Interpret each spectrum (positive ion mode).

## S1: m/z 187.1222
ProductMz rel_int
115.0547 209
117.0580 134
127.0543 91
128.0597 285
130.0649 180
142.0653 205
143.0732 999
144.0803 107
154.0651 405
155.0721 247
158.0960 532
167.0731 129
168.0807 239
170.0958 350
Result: Tentatively Tetrahydroharman, CC1NCCc2c1[nH]c1ccccc21 (C12H14N2, [M+H]+). It comes off at 8.6 min.
Annotated peaks: 115.0547 = C9H7+ (C3H8N2 lost); 117.0580 = C8H7N+•; 127.0543 = C10H7+ (C2H8N2 lost); 130.0649 = C9H8N+ (C3H7N lost); 142.0653 = C10H8N+ (C2H7N lost); 143.0732 = C10H9N+•; 144.0803 = C10H10N+ (C2H5N lost); 155.0721 = C11H9N+•; 158.0960 = C11H12N+ (CH3N lost); 170.0958 = C12H12N+ (NH3 lost)
Chance of each structure for C12H14N2 [M+H]+: 61% Tetrahydroharman, CC1NCCc2c1[nH]c1ccccc21; 6% 1-methyl-2,3,4,5-tetrahydro-1H-pyrido[4,3-b]indole, CC1NCCc2[nH]c3ccccc3c21; 33% something else

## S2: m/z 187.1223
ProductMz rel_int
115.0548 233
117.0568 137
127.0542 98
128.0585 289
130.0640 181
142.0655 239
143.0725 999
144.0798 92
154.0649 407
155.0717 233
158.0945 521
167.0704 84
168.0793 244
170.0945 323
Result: Tentatively Tetrahydroharman, CC1NCCc2c1[nH]c1ccccc21 (C12H14N2, [M+H]+). It comes off at 8.7 min.

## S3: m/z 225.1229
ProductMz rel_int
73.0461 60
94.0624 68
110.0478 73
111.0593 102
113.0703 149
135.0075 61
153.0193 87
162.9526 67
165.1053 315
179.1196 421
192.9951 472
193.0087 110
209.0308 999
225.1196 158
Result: Ion formula probably C11H17N2O3+. Some main peaks are unassigned, so the spectrum may be mixed. It comes off at 8.7 min.

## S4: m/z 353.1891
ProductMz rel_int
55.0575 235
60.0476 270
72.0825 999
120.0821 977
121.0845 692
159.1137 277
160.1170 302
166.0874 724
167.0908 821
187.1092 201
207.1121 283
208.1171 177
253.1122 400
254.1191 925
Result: Fragments with one fitting formula: 166.0874 C9H12NO2+. No formula scored well. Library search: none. It comes off at 8.7 min.

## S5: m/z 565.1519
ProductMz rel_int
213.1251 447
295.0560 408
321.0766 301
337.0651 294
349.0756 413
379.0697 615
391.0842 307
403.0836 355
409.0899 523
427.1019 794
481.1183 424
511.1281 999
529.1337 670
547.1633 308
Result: Ion formula probably C26H29O14+. This scan alone may not settle the call. It comes off at 8.7 min.

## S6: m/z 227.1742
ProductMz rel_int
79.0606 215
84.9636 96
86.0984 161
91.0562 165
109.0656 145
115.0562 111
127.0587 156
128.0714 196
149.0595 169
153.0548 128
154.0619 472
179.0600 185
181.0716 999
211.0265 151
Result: Fragments with one fitting formula: 128.0714 C6H10NO2+. No formula scored well. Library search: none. It comes off at 8.7 min.

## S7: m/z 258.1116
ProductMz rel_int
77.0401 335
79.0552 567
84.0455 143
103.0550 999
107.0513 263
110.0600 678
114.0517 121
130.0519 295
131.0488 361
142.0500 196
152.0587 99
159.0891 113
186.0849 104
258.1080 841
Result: Ranked ion formulas (unconfirmed): C15H16NO3+ (score 0.96, explains 56%). Top candidate: [M+H]+ of C15H15NO3. Under C15H16NO3+: peaks explained: 142.0500 C6H8NO3+, 131.0488 C9H7O+, 110.0600 C6H8NO+, 103.0550 C8H7+, 84.0455 C4H6NO+, 79.0552 C6H7+. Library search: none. It comes off at 8.7 min.

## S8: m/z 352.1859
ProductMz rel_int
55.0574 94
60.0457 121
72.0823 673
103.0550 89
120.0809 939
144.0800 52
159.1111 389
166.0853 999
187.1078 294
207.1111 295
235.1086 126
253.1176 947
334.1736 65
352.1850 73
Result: Likely Val-Ser-Phe, CC(C)C(N)C(=O)NC(CO)C(=O)NC(Cc1ccccc1)C(=O)O or a close isomer (C17H25N3O5, [M+H]+). It comes off at 8.7 min.
Annotated peaks: 103.0550 = C8H7+; 120.0809 = C8H10N+; 144.0800 = C10H10N+; 166.0853 = C9H12NO2+ (C8H14N2O3 lost); 187.1078 = C8H15N2O3+ (C9H11NO2 lost); 235.1086 = C12H15N2O3+ (C5H11NO2 lost); 253.1176 = C12H17N2O4+ (C5H9NO lost); 352.1850 = precursor
Chance of each structure for C17H25N3O5 [M+H]+: 74% Val-Ser-Phe, CC(C)C(N)C(=O)NC(CO)C(=O)NC(Cc1ccccc1)C(=O)O; 26% something else

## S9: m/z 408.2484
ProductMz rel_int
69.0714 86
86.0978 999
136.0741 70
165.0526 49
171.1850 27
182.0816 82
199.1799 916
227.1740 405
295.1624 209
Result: Composition C21H34N3O5+; not identified further. It comes off at 8.7 min.
Annotated peaks: 182.0816 = C9H12NO3+; 199.1799 = C11H23N2O+; 227.1740 = C12H23N2O2+ (C9H11NO3 lost)

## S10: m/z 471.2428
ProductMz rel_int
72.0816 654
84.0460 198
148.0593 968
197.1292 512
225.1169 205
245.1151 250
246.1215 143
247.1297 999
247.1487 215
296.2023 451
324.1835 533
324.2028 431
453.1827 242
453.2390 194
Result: Ion formula probably C21H35N4O8+. This spectrum alone may not be enough to confirm it. It comes off at 8.8 min.
Annotated peaks: 72.0816 = C4H10N+; 197.1292 = C10H17N2O2+; 245.1151 = C10H17N2O5+; 247.1297 = C10H19N2O5+; 247.1487 = C19H19+; 296.2023 = C20H26NO+ (CH9N3O7 lost); 324.1835 = C20H24N2O2+•; 324.2028 = C14H30NO7+ (C7H5N3O lost)

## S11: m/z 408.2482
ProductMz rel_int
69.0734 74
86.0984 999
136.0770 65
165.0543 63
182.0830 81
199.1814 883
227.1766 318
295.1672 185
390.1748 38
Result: Composition C21H34N3O5+; not identified further. Likely class: Polypeptides. It comes off at 8.8 min.
Annotated peaks: 165.0543 = C9H9O3+; 199.1814 = C11H23N2O+; 227.1766 = C12H23N2O2+ (C9H11NO3 lost); 295.1672 = C15H23N2O4+ (C6H11NO lost)

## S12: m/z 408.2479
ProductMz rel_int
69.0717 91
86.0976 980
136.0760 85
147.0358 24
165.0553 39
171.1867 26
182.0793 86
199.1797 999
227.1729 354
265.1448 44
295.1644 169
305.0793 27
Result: [M+H]+ of C21H33N3O5; a weak lead is Ile-Ile-Tyr, CCC(C)C(N)C(=O)NC(C(=O)NC(Cc1ccc(O)cc1)C(=O)O)C(C)CC or something close to it. It comes off at 8.8 min.
Annotated peaks: 86.0976 = C5H12N+; 136.0760 = C8H10NO+; 199.1797 = C11H23N2O+; 265.1448 = C15H21O4+ (C6H13N3O lost); 295.1644 = C15H23N2O4+ (C6H11NO lost)
Chance of each structure for C21H33N3O5 [M+H]+: 11% Ile-Ile-Tyr, CCC(C)C(N)C(=O)NC(C(=O)NC(Cc1ccc(O)cc1)C(=O)O)C(C)CC; 8% Ile-Leu-Tyr, CCC(C)C(N)C(=O)NC(CC(C)C)C(=O)NC(Cc1ccc(O)cc1)C(=O)O; 6% Leu-Leu-Tyr, CC(C)CC(N)C(=O)NC(CC(C)C)C(=O)NC(Cc1ccc(O)cc1)C(=O)O; 6% Leu-Ile-Tyr, CCC(C)C(NC(=O)C(N)CC(C)C)C(=O)NC(Cc1ccc(O)cc1)C(=O)O; 69% something else

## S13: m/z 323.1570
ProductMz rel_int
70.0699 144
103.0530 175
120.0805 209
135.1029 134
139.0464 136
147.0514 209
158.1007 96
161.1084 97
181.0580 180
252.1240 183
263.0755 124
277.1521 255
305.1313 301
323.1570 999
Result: Mass differences fit CH2O2 to 277.1521. Fragments with one fitting formula: 120.0805 C8H10N+. Commonly read as 120.0805 (phenylalanine immonium), though other structures fit. No formula scored well. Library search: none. It comes off at 8.8 min.

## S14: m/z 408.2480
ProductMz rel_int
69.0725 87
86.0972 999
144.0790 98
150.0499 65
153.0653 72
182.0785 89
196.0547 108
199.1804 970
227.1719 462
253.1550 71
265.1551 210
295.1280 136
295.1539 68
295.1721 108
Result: [M+H]+ of C21H33N3O5; a weak lead is Ile-Ile-Tyr, CCC(C)C(N)C(=O)NC(C(=O)NC(Cc1ccc(O)cc1)C(=O)O)C(C)CC or something close to it. It comes off at 8.8 min.
Annotated peaks: 86.0972 = C5H12N+; 150.0499 = C3H8N3O4+; 153.0653 = C7H9N2O2+; 182.0785 = C4H12N3O5+; 199.1804 = C11H23N2O+; 253.1550 = C13H21N2O3+ (C8H13NO2 lost); 265.1551 = C14H21N2O3+ (C7H13NO2 lost); 295.1280 = C14H19N2O5+ (C7H15N lost); 295.1539 = C16H23O5+ (C5H11N3 lost)
Chance of each structure for C21H33N3O5 [M+H]+: 11% Ile-Ile-Tyr, CCC(C)C(N)C(=O)NC(C(=O)NC(Cc1ccc(O)cc1)C(=O)O)C(C)CC; 8% Ile-Leu-Tyr, CCC(C)C(N)C(=O)NC(CC(C)C)C(=O)NC(Cc1ccc(O)cc1)C(=O)O; 6% Leu-Leu-Tyr, CC(C)CC(N)C(=O)NC(CC(C)C)C(=O)NC(Cc1ccc(O)cc1)C(=O)O; 6% Leu-Ile-Tyr, CCC(C)C(NC(=O)C(N)CC(C)C)C(=O)NC(Cc1ccc(O)cc1)C(=O)O; 69% something else

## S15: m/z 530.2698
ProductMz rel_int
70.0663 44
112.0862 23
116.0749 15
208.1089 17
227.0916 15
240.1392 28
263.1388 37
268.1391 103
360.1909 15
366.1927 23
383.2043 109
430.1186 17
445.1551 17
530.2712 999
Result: Fragments with one fitting formula: 70.0663 C4H8N+. Commonly read as 70.0663 (proline immonium), though other structures fit. No formula scored well. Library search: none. It comes off at 8.9 min.

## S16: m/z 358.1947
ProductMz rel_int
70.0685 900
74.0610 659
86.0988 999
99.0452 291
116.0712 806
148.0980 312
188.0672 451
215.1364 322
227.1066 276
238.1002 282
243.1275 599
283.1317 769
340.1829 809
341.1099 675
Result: Fragments with one fitting formula: 116.0712 C5H10NO2+, 99.0452 C5H7O2+, 74.0610 C3H8NO+. No formula scored well. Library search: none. It comes off at 8.9 min.

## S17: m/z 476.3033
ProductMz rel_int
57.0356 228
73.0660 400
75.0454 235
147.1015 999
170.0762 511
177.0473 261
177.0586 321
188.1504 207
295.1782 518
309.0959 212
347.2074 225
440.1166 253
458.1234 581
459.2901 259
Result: Ion formula probably C20H46NO11+. This scan alone may not settle the call. It comes off at 8.9 min.

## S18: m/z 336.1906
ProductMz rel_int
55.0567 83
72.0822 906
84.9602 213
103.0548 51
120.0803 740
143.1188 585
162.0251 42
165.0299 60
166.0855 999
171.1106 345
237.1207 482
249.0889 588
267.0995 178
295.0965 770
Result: [M+H]+ of C17H25N3O4; a weak lead is Val-Ala-Phe, CC(NC(=O)C(N)C(C)C)C(=O)NC(Cc1ccccc1)C(=O)O or something close to it. Likely class: Polypeptides. It comes off at 8.9 min.
Annotated peaks: 103.0548 = C8H7+; 120.0803 = C8H10N+; 143.1188 = C7H15N2O+ (C10H11NO3 lost); 165.0299 = C7H5N2O3+ (C10H21NO lost); 166.0855 = C9H12NO2+ (C8H14N2O2 lost); 249.0889 = C12H13N2O4+ (C5H13N lost)
Chance of each structure for C17H25N3O4 [M+H]+: 41% Val-Ala-Phe, CC(NC(=O)C(N)C(C)C)C(=O)NC(Cc1ccccc1)C(=O)O; 59% something else

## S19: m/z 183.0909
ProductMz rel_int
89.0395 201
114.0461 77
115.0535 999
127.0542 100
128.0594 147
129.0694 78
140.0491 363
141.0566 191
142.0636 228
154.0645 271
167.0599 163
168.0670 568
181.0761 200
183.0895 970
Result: Fragments with one fitting formula: 129.0694 C10H9+, 127.0542 C10H7+, 89.0395 C7H5+. No formula scored well. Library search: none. It comes off at 9.0 min.

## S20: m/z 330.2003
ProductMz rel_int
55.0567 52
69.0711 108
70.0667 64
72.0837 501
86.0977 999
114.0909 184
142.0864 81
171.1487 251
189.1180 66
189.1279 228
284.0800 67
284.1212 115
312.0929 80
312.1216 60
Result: Ion formula probably C15H28N3O5+. It comes off at 9.0 min.

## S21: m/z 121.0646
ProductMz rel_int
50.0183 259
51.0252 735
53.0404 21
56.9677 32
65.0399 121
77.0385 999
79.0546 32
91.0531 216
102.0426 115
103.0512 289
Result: Composition C8H9O+; not identified further. This ion alone may not settle the call. It comes off at 9.0 min.

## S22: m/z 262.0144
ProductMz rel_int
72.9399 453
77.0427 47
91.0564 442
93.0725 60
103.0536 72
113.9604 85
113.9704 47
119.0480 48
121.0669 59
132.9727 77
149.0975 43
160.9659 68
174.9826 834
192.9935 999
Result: Likely metal adduct ion. It comes off at 9.0 min.

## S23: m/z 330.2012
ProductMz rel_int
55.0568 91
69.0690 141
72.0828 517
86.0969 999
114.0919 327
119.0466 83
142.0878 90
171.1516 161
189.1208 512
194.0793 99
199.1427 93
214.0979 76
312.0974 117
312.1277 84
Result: Ion formula probably C15H28N3O5+. It comes off at 9.0 min.
Annotated peaks: 69.0690 = C5H9+; 86.0969 = C5H12N+; 114.0919 = C6H12NO+; 214.0979 = C12H12N3O+ (C3H16O4 lost)

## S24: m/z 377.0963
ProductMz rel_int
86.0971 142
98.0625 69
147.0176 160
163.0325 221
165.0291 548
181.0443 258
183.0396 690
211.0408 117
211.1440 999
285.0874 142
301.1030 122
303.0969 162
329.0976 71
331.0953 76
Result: Mass differences fit C2H2O3 to 303.0969. Fragments with one fitting formula: 86.0971 C5H12N+. No formula scored well. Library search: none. It comes off at 9.0 min.

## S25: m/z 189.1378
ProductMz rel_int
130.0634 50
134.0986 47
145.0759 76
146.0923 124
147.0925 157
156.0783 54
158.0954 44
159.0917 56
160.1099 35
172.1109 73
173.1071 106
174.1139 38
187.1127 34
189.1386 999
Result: Likely formula C12H16N2 ([M+H]+, ion C12H17N2+). It comes off at 9.1 min.

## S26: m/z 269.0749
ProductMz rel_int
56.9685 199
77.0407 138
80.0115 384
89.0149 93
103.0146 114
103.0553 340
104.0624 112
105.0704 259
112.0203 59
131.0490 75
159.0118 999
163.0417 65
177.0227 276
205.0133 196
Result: Fragments with one fitting formula: 105.0704 C8H9+, 103.0553 C8H7+. No formula scored well. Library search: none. It comes off at 9.1 min.

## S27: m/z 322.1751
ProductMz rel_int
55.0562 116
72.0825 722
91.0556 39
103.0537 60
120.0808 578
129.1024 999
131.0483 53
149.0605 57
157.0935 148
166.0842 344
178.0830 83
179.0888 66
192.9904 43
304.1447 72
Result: [M+H]+ of C16H23N3O4; a weak lead is Phe-Gly-Val, CC(C)C(NC(=O)CNC(=O)C(N)Cc1ccccc1)C(=O)O or something close to it. This scan alone may not settle the call. It comes off at 9.1 min.
Annotated peaks: 103.0537 = C8H7+; 120.0808 = C8H10N+; 129.1024 = C6H13N2O+ (C10H11NO3 lost); 131.0483 = C9H7O+ (C7H17N3O3 lost); 149.0605 = C9H9O2+ (C7H15N3O2 lost); 178.0830 = C5H12N3O4+ (C11H12 lost)
Chance of each structure for C16H23N3O4 [M+H]+: 51% Phe-Gly-Val, CC(C)C(NC(=O)CNC(=O)C(N)Cc1ccccc1)C(=O)O; 49% something else

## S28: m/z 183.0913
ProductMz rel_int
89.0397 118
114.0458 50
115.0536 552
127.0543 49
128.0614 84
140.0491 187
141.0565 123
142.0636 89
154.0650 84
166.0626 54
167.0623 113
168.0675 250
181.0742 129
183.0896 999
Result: Ranked ion formulas (unconfirmed): C12H11N2+ (score 0.97, explains 70%). Top candidate: [M+H]+ of C12H10N2. Under C12H11N2+: peaks explained: 154.0650 C11H8N+, 140.0491 C10H6N+, 127.0543 C10H7+, 115.0536 C9H7+, 89.0397 C7H5+. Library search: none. It comes off at 9.1 min.

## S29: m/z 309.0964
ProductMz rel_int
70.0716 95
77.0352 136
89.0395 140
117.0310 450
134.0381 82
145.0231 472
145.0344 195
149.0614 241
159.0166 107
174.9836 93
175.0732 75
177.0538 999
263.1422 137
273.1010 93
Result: Ion formula probably C15H17O7+. Possibly formed in the source. It comes off at 9.1 min.

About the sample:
Source given for the study: vinegar
Mass spectrometer: Agilent 5977B,  TripleTOF5600
Material: commercial vinegar
Dataset: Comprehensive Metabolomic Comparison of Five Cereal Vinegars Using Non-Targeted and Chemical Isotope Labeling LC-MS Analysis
Tags: GC-MS, LC-MS
